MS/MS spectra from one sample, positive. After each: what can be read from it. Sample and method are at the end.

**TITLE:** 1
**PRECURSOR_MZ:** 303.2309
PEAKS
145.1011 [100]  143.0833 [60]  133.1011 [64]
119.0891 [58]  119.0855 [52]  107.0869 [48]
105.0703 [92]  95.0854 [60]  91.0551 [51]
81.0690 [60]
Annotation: The ion is C20H31O2+. RT = 12.6 min

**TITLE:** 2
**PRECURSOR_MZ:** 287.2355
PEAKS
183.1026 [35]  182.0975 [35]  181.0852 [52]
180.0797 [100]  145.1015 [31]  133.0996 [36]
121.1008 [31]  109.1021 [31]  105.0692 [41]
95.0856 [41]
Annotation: The ion is C20H31O+. Much of the strong signal is not assigned to this ion. RT = 12.7 min

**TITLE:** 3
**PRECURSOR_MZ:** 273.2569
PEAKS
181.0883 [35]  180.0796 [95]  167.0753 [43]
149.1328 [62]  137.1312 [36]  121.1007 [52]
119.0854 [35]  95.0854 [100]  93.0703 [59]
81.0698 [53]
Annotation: Ion formula probably C20H33+. This scan alone may not settle the call. RT = 13.0 min.
Peaks: 149.1328 = C11H17+ | 121.1007 = C9H13+ | 119.0854 = C9H11+ | 95.0854 = C7H11+ | 93.0703 = C7H9+ | 81.0698 = C6H9+

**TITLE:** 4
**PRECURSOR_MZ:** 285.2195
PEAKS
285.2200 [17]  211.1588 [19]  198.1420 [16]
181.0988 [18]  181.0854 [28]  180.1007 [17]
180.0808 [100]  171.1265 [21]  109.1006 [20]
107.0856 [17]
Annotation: Ion formula probably C20H29O+. This ion alone may not settle the call. Much of the strong signal is not assigned to this ion. RT = 13.0 min

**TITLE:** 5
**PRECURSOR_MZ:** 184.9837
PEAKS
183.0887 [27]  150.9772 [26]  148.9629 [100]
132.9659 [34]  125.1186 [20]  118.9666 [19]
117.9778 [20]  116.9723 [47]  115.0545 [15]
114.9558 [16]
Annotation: Likely inorganic or metal-containing ion. RT = 14.5 min

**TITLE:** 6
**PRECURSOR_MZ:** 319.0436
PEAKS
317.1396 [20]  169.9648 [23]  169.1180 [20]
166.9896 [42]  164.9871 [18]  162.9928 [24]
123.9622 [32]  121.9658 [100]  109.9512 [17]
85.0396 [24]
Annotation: Low-mass fragments fit 85.0396 C3H5N2O+. No formula scored well. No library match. RT = 15.7 min

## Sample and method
Sample origin: Dictyotales
Mass spectrometer: UHPLC-ESI-MS qTof
Preparation in this study: Algal samples extracted, analysed by UHPLC-ESI-qTOF MS/MS.
Title: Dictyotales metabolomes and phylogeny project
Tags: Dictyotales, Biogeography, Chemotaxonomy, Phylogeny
